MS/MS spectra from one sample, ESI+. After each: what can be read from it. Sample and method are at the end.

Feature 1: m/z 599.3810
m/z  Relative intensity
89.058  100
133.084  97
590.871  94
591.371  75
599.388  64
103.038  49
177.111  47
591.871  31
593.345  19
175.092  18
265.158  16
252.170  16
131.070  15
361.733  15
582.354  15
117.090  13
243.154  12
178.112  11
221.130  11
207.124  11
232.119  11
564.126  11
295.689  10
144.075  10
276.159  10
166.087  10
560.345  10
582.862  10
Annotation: Neutral losses: NH3 to 582.354. Small ions: 103.038 C4H7O3+. Formula: undetermined. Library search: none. Elutes at 3.6 min.

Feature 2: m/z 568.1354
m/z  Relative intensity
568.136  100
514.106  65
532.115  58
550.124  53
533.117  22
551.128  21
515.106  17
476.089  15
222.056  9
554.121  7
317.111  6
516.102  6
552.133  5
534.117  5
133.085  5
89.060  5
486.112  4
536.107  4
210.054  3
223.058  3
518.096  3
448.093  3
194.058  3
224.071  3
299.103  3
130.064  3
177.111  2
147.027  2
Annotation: Neutral losses: H2O to 550.124, 2 H2O to 532.115. Small ions: 89.060 C4H9O2+. Formula: undetermined. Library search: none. Elutes at 3.6 min.

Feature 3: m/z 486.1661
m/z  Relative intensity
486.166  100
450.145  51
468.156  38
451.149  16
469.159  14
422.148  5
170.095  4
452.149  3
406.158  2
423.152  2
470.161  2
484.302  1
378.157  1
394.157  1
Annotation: Ion formula probably C27H24N3O6+. (p = 0.66). Elutes at 3.6 min.
Annotated peaks: 486.166 = precursor; 468.156 = C27H22N3O5+ loss of H2O; 450.145 = C27H20N3O4+ loss of 2 H2O; 422.148 = C26H20N3O3+ loss of CH2O2 + H2O; 170.095 = C12H12N+

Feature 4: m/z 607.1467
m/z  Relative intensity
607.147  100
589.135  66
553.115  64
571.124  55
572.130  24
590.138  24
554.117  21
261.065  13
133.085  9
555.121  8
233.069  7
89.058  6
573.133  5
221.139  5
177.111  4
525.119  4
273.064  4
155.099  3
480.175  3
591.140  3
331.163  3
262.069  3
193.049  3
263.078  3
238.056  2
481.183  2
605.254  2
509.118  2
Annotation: Neutral losses: H2O to 589.135, 2 H2O to 571.124, 3 H2O to 553.115. Formula: undetermined. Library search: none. Elutes at 3.6 min.

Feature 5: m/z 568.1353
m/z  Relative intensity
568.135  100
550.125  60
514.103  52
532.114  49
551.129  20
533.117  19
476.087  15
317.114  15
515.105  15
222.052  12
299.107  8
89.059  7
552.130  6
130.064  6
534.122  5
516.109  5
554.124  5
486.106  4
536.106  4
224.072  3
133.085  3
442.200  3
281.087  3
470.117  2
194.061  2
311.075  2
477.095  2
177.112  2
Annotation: Neutral losses: H2O to 550.125, 2 H2O to 532.114, 3 H2O to 514.103. Small ions: 130.064 C9H8N+, 89.059 C4H9O2+. Ranked ion formulas (unconfirmed): C30H22N3O9+ 0.27. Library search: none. Elutes at 3.6 min.

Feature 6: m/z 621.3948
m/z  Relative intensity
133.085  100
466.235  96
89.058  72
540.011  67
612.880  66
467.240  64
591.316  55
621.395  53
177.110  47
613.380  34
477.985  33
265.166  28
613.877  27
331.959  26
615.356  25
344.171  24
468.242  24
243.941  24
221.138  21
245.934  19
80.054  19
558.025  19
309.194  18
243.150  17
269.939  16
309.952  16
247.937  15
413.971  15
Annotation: Ion formula probably C30H57N2O11+. Another ion of the same compound would help confirm this. Some main peaks are unassigned, so the spectrum may be mixed. Elutes at 3.6 min.

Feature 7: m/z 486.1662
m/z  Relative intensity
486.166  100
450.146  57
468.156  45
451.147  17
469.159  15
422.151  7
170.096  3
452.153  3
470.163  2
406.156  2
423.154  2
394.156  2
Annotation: Ion formula probably C27H24N3O6+. (p = 0.66). Elutes at 3.6 min.
Annotated peaks: 486.166 = precursor; 468.156 = C27H22N3O5+ loss of H2O; 450.146 = C27H20N3O4+ loss of 2 H2O; 422.151 = C26H20N3O3+ loss of CH2O2 + H2O; 170.096 = C12H12N+

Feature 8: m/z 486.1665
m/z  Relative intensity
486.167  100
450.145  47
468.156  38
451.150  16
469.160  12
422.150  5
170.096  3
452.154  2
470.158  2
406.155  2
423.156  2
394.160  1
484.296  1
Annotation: Ion formula probably C27H24N3O6+. (p = 0.66). Elutes at 3.6 min.
Annotated peaks: 486.167 = precursor; 468.156 = C27H22N3O5+ loss of H2O; 450.145 = C27H20N3O4+ loss of 2 H2O; 422.150 = C26H20N3O3+ loss of CH2O2 + H2O; 406.155 = C26H20N3O2+ loss of CH4O4; 170.096 = C12H12N+

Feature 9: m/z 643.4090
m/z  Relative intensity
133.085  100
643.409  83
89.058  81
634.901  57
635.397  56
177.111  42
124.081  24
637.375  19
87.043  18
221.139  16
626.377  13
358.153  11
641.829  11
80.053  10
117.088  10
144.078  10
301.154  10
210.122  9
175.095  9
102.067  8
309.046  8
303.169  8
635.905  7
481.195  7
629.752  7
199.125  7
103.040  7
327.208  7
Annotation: Small ions: 103.040 C4H7O3+, 89.058 C4H9O2+, 87.043 C4H7O2+. Possible markers: 89.058 (polyethylene glycol unit). Formula: undetermined. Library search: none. Elutes at 3.6 min.

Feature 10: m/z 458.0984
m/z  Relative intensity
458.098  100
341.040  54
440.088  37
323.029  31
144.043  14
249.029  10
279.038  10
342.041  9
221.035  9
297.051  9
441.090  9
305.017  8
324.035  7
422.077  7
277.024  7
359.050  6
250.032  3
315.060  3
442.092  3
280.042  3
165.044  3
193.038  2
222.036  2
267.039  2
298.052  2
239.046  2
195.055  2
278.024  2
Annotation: Ion formula probably C22H18ClN5NaO3+. Another ion of the same compound would help confirm this. (p = 0.63). Elutes at 3.6 min.
Annotated peaks: 458.098 = precursor; 440.088 = C22H16ClN5NaO2+ loss of H2O; 341.040 = C14H11ClN4NaO3+ loss of C8H7N; 323.029 = C14H9ClN4NaO2+ loss of C8H9NO; 315.060 = C13H13ClN4NaO2+ loss of C9H5NO; 144.043 = C9H6NO+

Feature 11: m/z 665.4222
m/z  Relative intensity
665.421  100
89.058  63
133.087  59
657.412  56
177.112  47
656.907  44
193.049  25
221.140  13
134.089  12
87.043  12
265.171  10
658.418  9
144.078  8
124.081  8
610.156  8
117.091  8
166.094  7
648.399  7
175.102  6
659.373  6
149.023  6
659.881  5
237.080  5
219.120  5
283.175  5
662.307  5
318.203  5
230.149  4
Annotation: Ion formula probably C32H66KO11+. This scan alone may not settle the call. Elutes at 3.6 min.

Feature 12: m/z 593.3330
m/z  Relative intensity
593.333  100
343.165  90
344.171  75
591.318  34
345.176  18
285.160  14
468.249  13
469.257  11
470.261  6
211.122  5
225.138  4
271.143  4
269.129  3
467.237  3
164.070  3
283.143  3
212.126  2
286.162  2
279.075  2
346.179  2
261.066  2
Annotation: Ion C33H45N4O6+, likely [M+H]+ of C33H44N4O6; structure open. Class: Tetrapyrroles and derivatives. (p = 0.86). Elutes at 3.7 min.
Ranked candidates for C33H44N4O6 [M+H]+: CCC1=C(C)C(=O)NC1CC1=NC(=Cc2[nH]c(CC3NC(=O)C(CC)C3C)c(C)c2CCC(=O)O)C(CCC(=O)O)=C1C (in silico) 0.12; CCC=C(C)C(Cc1[nH]c(C=C2N=C(CC3NC(=O)C(C)=C3CC)C(C)=C2CCC(=O)O)c(CCC(=O)O)c1C)NC=O 0.04; not listed 0.84
Annotated peaks: 593.333 = precursor; 470.261 = C26H36N3O5+ loss of C7H9NO; 469.257 = C28H37O6+ loss of C5H8N4; 468.249 = C26H34N3O5+ loss of C7H11NO; 344.171 = C19H24N2O4+•; 343.165 = C19H23N2O4+; 285.160 = C17H21N2O2+; 271.143 = C16H19N2O2+; 225.138 = C15H17N2+; 211.122 = C14H15N2+

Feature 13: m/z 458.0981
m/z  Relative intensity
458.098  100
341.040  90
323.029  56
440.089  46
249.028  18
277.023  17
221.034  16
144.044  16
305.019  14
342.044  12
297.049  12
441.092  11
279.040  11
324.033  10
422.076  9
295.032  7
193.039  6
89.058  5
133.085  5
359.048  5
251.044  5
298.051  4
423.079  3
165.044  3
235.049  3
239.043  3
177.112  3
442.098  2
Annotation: Ranked ion formulas (unconfirmed): C24H16N3O7+ 0.51; C18H18F2N3O9+ 0.21; C21H17FN3O8+ 0.20. Top candidate: [M+H]+ of C24H15N3O7. Assuming C24H16N3O7+: main product ions: 440.089 C24H14N3O6+, 341.040 C16H9N2O7+, 297.049 C15H9N2O5+, 144.044 C9H6NO+. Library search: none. Elutes at 3.7 min.

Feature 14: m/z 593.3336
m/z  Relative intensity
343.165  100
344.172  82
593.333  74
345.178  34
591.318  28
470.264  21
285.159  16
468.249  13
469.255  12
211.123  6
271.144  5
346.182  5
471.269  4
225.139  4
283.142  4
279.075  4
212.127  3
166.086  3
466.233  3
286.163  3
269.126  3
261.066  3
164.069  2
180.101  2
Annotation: Ion C33H45N4O6+, likely [M+H]+ of C33H44N4O6; structure open. Class: Tetrapyrroles and derivatives. (p = 0.86). Elutes at 3.7 min.
Ranked candidates for C33H44N4O6 [M+H]+: CCC1=C(C)C(=O)NC1CC1=NC(=Cc2[nH]c(CC3NC(=O)C(CC)C3C)c(C)c2CCC(=O)O)C(CCC(=O)O)=C1C (in silico) 0.12; CCC=C(C)C(Cc1[nH]c(C=C2N=C(CC3NC(=O)C(C)=C3CC)C(C)=C2CCC(=O)O)c(CCC(=O)O)c1C)NC=O 0.04; not listed 0.84
Annotated peaks: 593.333 = precursor; 470.264 = C26H36N3O5+ loss of C7H9NO; 469.255 = C28H37O6+ loss of C5H8N4; 468.249 = C26H34N3O5+ loss of C7H11NO; 344.172 = C19H24N2O4+•; 343.165 = C19H23N2O4+; 285.159 = C17H21N2O2+; 271.144 = C16H19N2O2+; 225.139 = C15H17N2+; 211.123 = C14H15N2+

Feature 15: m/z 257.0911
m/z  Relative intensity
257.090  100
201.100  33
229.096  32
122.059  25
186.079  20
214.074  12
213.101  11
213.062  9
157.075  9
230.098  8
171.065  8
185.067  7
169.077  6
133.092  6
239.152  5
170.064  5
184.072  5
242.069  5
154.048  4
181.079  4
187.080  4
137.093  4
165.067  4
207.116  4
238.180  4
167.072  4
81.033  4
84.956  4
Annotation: Ion formula probably C14H13N2O3+. This scan alone may not settle the call. Elutes at 3.7 min.

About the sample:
Organism or sample type: Homo sapiens
Acquired on: maXis
Study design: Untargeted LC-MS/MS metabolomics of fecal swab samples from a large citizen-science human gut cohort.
Material: feces
Extract: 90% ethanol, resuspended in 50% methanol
Clinical group: unhealthy (not otherwise specified)
Study: AmericanGut3K dataset
